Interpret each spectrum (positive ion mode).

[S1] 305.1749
tall, >25%: 287.2021 305.1760 [C18H25O4+ (precursor)] 245.1906 287.1661 | medium, 5-25%: 129.0184 [C5H5O4+] 171.1169 [C13H15+] 119.0858 [C9H11+] 107.0856 [C8H11+] 245.1541 [C16H21O2+ loss of C2H4O2] 214.0581 159.1172 [C12H15+] 185.1326 [C14H17+] 269.1913 135.0805 [C9H11O+] 259.1696 [C17H23O2+ loss of CH2O2] 157.1013 [C12H13+] 143.0859 [C11H11+] 133.1015 [C10H13+] 145.1013 [C11H13+] 163.0756 [C10H11O2+] 161.0963 [C11H13O+] 227.1796 [C17H23+ loss of CH2O4] 81.0701 [C6H9+] 227.1436 [C16H19O+ loss of C2H6O3] 121.1013 [C9H13+] 95.0857 [C7H11+] 109.1013 [C8H13+] 164.0792
-> Ion formula C18H25O4+; adduct and structure open. (p = 1.00). It comes off at 9.0 min.

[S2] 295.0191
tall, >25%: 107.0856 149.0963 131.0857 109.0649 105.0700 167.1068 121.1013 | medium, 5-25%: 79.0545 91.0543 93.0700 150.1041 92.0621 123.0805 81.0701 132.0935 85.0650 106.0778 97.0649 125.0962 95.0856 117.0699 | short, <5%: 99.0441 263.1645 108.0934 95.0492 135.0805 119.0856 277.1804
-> By mass alone: 93.0700 C7H9+, 91.0543 C7H7+, 85.0650 C5H9O+, 81.0701 C6H9+, 79.0545 C6H7+. Often a marker: 91.0543 (benzyl or tropylium); isomers are possible. Formula: undetermined. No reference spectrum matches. It comes off at 9.3 min.

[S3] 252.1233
tall, >25%: 252.1235 [C13H18NO4+ (precursor)] 224.0920 [C11H14NO4+ loss of C2H4] 196.0606 [C9H10NO4+ loss of C4H8] | short, <5%: 178.0502 175.1122
-> [M+H]+ of C13H17NO4, probably CCOC(=O)c1cc(C(=O)OCC)c(C)nc1C. Likely class: Pyridines and derivatives. (p = 0.73). It comes off at 9.1 min.
Chance of each structure for C13H17NO4 [M+H]+: CCOC(=O)c1cc(C(=O)OCC)c(C)nc1C: 0.73 | diethyl 2-ethylpyridine-3,5-dicarboxylate, CCOC(=O)c1cnc(CC)c(C(=O)OCC)c1: 0.08 | something else: 0.19

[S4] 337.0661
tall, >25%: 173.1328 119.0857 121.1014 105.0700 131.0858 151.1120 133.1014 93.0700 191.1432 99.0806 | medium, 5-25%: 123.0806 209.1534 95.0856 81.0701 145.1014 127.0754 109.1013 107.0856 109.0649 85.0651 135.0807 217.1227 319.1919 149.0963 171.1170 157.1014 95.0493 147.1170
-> By mass alone: 135.0807 C9H11O+, 133.1014 C10H13+, 131.0858 C10H11+, 127.0754 C7H11O2+, 123.0806 C8H11O+, 121.1014 C9H13+, 119.0857 C9H11+, 109.1013 C8H13+, 109.0649 C7H9O+, 107.0856 C8H11+, 105.0700 C8H9+, 99.0806 C6H11O+, 95.0856 C7H11+, 95.0493 C6H7O+, 93.0700 C7H9+, 85.0651 C5H9O+, 81.0701 C6H9+. Ranked ion formulas (unconfirmed): C17H18ClO3S+ (91% of fragment height). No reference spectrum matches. It comes off at 9.1 min.

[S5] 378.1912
tall, >25%: 201.1123 [C10H17O4+] 137.0599 [C8H9O2+] 163.0756 [C10H11O2+] | medium, 5-25%: 111.0442 [C6H7O2+] 181.0862 [C10H13O3+] 109.0286 [C6H5O2+] 378.1917 [C20H28NO6+ (precursor)] 109.0649 [C7H9O+] 225.1118 [C12H17O4+] 143.0705 [C7H11O3+] 129.0547 [C6H9O3+] 135.0442 [C8H7O2+] 115.0755 [C6H11O2+] 361.1645 [C20H25O6+ loss of NH3] 343.1910 161.0811 [C7H13O4+] 361.2026 | short, <5%: 81.0701 [C6H9+] 91.0543 [C7H7+] 97.0650 [C6H9O+] 83.0493 169.0862 329.1747 123.0805 107.0493 95.0492 279.1380 95.0857
-> [M+NH4]+ of C20H24O6; best candidate, uncertain: Dibenzo-18-crown-6, c1ccc2c(c1)OCCOCCOc1ccccc1OCCOCCO2. Likely class: Organooxygen compounds. (p = 0.65). It comes off at 9.3 min.
Chance of each structure for C20H24O6 [M+NH4]+: Dibenzo-18-crown-6, c1ccc2c(c1)OCCOCCOc1ccccc1OCCOCCO2: 0.65 | c1ccc2c(c1)OCCOCCOCCOc1ccccc1OCCO2: 0.07 | something else: 0.28

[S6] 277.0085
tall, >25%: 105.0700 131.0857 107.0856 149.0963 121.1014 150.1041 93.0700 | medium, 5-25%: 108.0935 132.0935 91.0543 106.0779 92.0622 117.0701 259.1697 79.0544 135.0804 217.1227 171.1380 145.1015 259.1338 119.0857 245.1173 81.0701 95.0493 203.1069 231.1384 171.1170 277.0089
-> Formula: undetermined. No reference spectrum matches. It comes off at 9.3 min.

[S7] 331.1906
tall, >25%: 331.1902 [C20H27O4+ (precursor)] 295.2273 121.1013 [C9H13+] 95.0856 [C7H11+] 313.1800 [C20H25O3+ loss of H2O] 277.2168 81.0701 [C6H9+] 109.1014 [C8H13+] 107.0856 [C8H11+] 93.0700 [C7H9+] | medium, 5-25%: 139.1118 [C9H15O+] 119.0853 [C9H11+] 147.1169 [C11H15+] 113.0963 [C7H13O+] 285.1850 [C19H25O2+ loss of CH2O2] 105.0700 [C8H9+] 157.1015 [C12H13+] 143.0706 [C7H11O3+] 145.1013 [C11H13+] 133.1014 [C10H13+] 159.0807 [C11H11O+] 97.0648 [C6H9O+] 111.1170 [C8H15+] 85.1014 [C6H13+] 109.0651 [C7H9O+] 135.0804 [C9H11O+] 149.0962 [C10H13O+] 99.0805 [C6H11O+]
-> Ion formula C20H27O4+; adduct and structure open. (p = 1.00). It comes off at 9.1 min.

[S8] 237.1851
tall, >25%: 219.1744 [C15H23O+ loss of H2O] 237.1845 [C15H25O2+ (precursor)] 151.1120 [C10H15O+ loss of C5H10O] 205.0864 177.1276 [C12H17O+ loss of C3H8O] 121.1014 [C9H13+] 109.1013 [C8H13+] 107.0857 [C8H11+] 159.1172 [C12H15+ loss of C3H10O2] 133.1014 [C10H13+] 201.1639 [C15H21+ loss of 2 H2O] 95.0856 [C7H11+] 161.1328 [C12H17+ loss of C3H8O2] 205.1226 163.0573 127.1119 [C8H15O+] 145.1014 81.0702 [C6H9+] 119.0856 [C9H11+] 163.1118 [C11H15O+ loss of C4H10O] 93.0700 [C7H9+] 115.0391 135.1170 [C10H15+] 177.1640 [C13H21+ loss of C2H4O2] 219.1390 105.0700 [C8H9+] 137.0964 [C9H13O+] 109.0650 [C7H9O+]
-> C15H25O2+; most likely C15H24O2 as [M+H]+. No structure assigned. (p = 0.83). It comes off at 9.3 min.

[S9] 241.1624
tall, >25%: 241.1622 [C14H25OS+ (precursor)] | medium, 5-25%: 181.1224 209.1174 121.1013 [C9H13+] 135.1169 [C10H15+] 95.0856 [C7H11+] 109.1012 [C8H13+] 191.1795 [C14H23+ loss of H2OS] | short, <5%: 163.1119 [C11H15O+ loss of C3H10S] 81.0701 [C6H9+] 107.0856 [C8H11+] 153.1275 [C10H17O+ loss of C4H8S] 191.1067 93.0700 [C7H9+] 105.0334 125.0962 [C8H13O+] 223.1693 119.0856 [C9H11+] 149.1327 [C11H17+ loss of C3H8OS] 145.1014 [C11H13+ loss of C3H12OS] 77.0058 [C2H5OS+] 149.0963 [C10H13O+ loss of C4H12S] 115.0391 123.1169 [C9H15+] 137.1326 [C10H17+] 83.0856 [C6H11+] 123.0804 [C8H11O+] 105.0700 [C8H9+]
-> C14H25OS+; most likely C14H24OS as [M+H]+. No structure assigned. This scan alone may not settle the call. (p = 0.82). It comes off at 9.1 min.

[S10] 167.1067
tall, >25%: 84.9599 109.0649 [C7H9O+ loss of C3H6O] 107.0856 [C8H11+ loss of C2H4O2] 149.0963 [C10H13O+ loss of H2O] 102.9704 167.1069 [C10H15O2+ (precursor)] | medium, 5-25%: 120.9810 121.1013 [C9H13+ loss of CH2O2] 131.0857 [C10H11+ loss of 2 H2O] 79.0545 [C6H7+ loss of C4H8O2] 81.0701 [C6H9+ loss of C4H6O2] 93.0700 [C7H9+ loss of C3H6O2] 91.0543 [C7H7+ loss of C3H8O2] 143.9969 105.0700 [C8H9+ loss of C2H6O2] 123.0806 [C8H11O+ loss of C2H4O] 97.0650 [C6H9O+ loss of C4H6O] | short, <5%: 85.0650 [C5H9O+ loss of C5H6O] 95.0856 [C7H11+ loss of C3H4O2] 125.0963 [C8H13O+ loss of C2H2O] 125.0711 125.9865 111.0441 111.0804 125.1075
-> Ion formula C10H15O2+; adduct and structure open. May be an in-source fragment. (p = 0.99). It comes off at 9.3 min.

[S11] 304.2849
tall, >25%: 304.2850 [C17H38NO3+ (precursor)] 256.2639 [C16H34NO+ loss of CH4O2] | medium, 5-25%: 227.1839 127.1119 [C8H15O+] 118.0864 [C5H12NO2+] 109.1013 [C8H13+] 88.0759 [C4H10NO+] 122.0813 [C4H12NO3+] | short, <5%: 226.1809 95.0856 [C7H11+] 81.0702 [C6H9+] 259.2109 286.2765 287.1665 93.0702 [C7H9+] 195.1018 107.0855 [C8H11+] 260.1944 83.0858 [C6H11+] 149.0599 97.0648 [C6H9O+] 121.1012 [C9H13+] 121.0648 253.0747 115.0756 [C6H11O2+] 255.1234 100.0759 [C5H10NO+] 111.0443
-> Ion formula probably C17H38NO3+. This scan alone may not settle the call. (p = 0.86). It comes off at 9.2 min.

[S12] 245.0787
tall, >25%: 245.0787 [C12H14NaO4+ (precursor)] | medium, 5-25%: 185.0965 227.1436 227.1076 157.1013 185.1323 171.1170 95.0856 [C7H11+] 203.1070 143.0858 [C11H11+] 199.1116 213.0923 228.0756 [C12H13NaO3+•] 159.1171 199.1489 107.0855 [C8H11+] 189.0913 171.0805 [C12H11O+ loss of H3NaO3] 119.0853 [C9H11+] 81.0702 [C6H9+] 105.0702 [C8H9+] 133.1016 [C10H13+] 93.0701 [C7H9+] 145.1014 175.1118 | short, <5%: 123.0803 [C8H11O+] 187.0750 [C12H11O2+ loss of H3NaO2] 131.0857 [C10H11+]
-> Ion formula probably C12H14NaO4+. (p = 0.85). It comes off at 9.1 min.

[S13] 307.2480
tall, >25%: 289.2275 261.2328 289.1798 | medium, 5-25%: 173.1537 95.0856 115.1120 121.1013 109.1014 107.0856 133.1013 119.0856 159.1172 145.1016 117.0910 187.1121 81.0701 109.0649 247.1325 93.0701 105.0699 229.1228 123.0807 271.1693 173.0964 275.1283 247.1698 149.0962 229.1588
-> Ion formula probably C16H35O5+. This scan alone may not settle the call. It comes off at 9.3 min.

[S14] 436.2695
tall, >25%: 148.1123 | medium, 5-25%: 436.2717 [C24H38NO6+ (precursor)] 401.2199 259.1542 [C13H23O5+] 143.0705 [C7H11O3+] 111.0806 [C7H11O+] 245.1384 [C12H21O5+] 189.1123 [C9H17O4+] 231.1221 [C11H19O5+] 125.0962 [C8H13O+] 83.0857 [C6H11+] 213.1113 194.1179 [C11H16NO2+] | short, <5%: 95.0858 [C7H11+] 157.0861 [C8H13O3+] 175.0968 [C8H15O4+] 111.0443 203.1280 139.0753 199.0966 97.1012 107.0858 81.0701 97.0650 135.0808 171.1016 93.0701 121.1013
-> Ion formula probably C24H38NO6+. This scan alone may not settle the call. (p = 0.78). It comes off at 9.3 min.

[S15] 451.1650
tall, >25%: 331.1308 395.1023 [C15H25O8P2+ loss of C4H8] 451.1633 [C19H33O8P2+ (precursor)] 175.0157 [C6H8O4P+] 387.1933 433.1542 [C19H31O7P2+ loss of H2O] 377.0920 [C15H23O7P2+ loss of C4H10O] 165.0314 [C5H10O4P+] | medium, 5-25%: 83.0505 117.0101 275.0683 321.0291 [C11H15O7P2+] 231.0790 [C10H16O4P+] 147.0207 [C5H8O3P+] 181.0264 [C5H10O5P+] 339.0403 [C11H17O8P2+] 313.1195 [C15H22O5P+] 135.0205 [C4H8O3P+] 227.0472 [C10H12O4P+] | short, <5%: 369.1811 101.0599 107.0858 147.1172 82.9906 105.0714 135.0805 119.0858 416.2414
-> Ion formula probably C19H33O8P2+. (p = 0.61). It comes off at 9.0 min.

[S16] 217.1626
tall, >25%: 217.1623 [C12H25OS+ (precursor)] 77.0059 [C2H5OS+] | medium, 5-25%: 97.1013 [C7H13+] 111.1170 [C8H15+] 157.1015 111.0442 91.0214 [C3H7OS+] 199.1120 83.0858 [C6H11+] 171.1169 85.1014 [C6H13+] 189.1277 105.0371 [C4H9OS+] 175.1121 119.0528 [C5H11OS+ loss of C7H14] | short, <5%: 143.0859 131.0856 156.0935 109.1013 [C8H13+] 95.0856 [C7H11+] 173.1325 161.0977 133.0679 [C6H13OS+ loss of C6H12] 175.0764 147.0821 159.1169 119.0854 145.1013
-> C12H25OS+; most likely C12H24OS as [M+H]+. No structure assigned. This scan alone may not settle the call. (p = 0.81). It comes off at 9.0 min.

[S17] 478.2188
tall, >25%: 112.1122 [C7H14N+] | medium, 5-25%: 350.3059 478.2174 [C26H33NNaO6+ (precursor)] | short, <5%: 238.2169 [C15H28NO+] 99.0442
-> Ion formula probably C26H33NNaO6+. This ion alone may not settle the call. (p = 0.54). It comes off at 9.0 min.

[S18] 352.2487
tall, >25%: 229.1590 201.1640 [C15H21+] 317.2110 [C20H29O3+ loss of H2O + NH3] 299.2007 [C20H27O2+ loss of 2 H2O + NH3] 335.2219 [C20H31O4+ loss of NH3] | medium, 5-25%: 271.2057 [C19H27O+ loss of CH7NO3] 247.1695 [C16H23O2+] 335.1848 257.1536 [C17H21O2+ loss of C3H13NO2] 303.1593 317.1753 289.1795 [C18H25O3+ loss of C2H9NO] 352.2517 [C20H34NO4+ (precursor)] 211.1487 123.0807 [C8H11O+] 119.0855 [C9H11+] 145.1013 [C11H13+] 199.1483 159.1171 [C12H15+] 109.1015 [C8H13+] 275.1645 [C17H23O3+ loss of C3H11NO] 147.1169 [C11H15+] 285.1487 107.0857 [C8H11+] 95.0857 [C7H11+] 131.0857 [C10H11+] 116.0706 271.1702 [C18H23O2+ loss of C2H11NO2]
-> C20H34NO4+; most likely C20H30O4 as [M+NH4]+. No structure assigned. (p = 0.99). It comes off at 9.1 min.

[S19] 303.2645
tall, >25%: 226.1804 [C13H24NO2+ loss of C3H11NO] | medium, 5-25%: 258.2067 [C14H28NO3+ loss of C2H7N] 259.1908 180.1749 163.1483 [C12H19+] 181.1588 | short, <5%: 208.1697 [C13H22NO+ loss of C3H13NO2] 173.1328 81.0701 95.0856 107.0857 121.1013 83.0858 198.1854
-> Ion formula probably C16H35N2O3+. (p = 0.60). It comes off at 9.2 min.

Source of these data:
Source given for the study: environmental samples
Acquired on: Q Exactive
Study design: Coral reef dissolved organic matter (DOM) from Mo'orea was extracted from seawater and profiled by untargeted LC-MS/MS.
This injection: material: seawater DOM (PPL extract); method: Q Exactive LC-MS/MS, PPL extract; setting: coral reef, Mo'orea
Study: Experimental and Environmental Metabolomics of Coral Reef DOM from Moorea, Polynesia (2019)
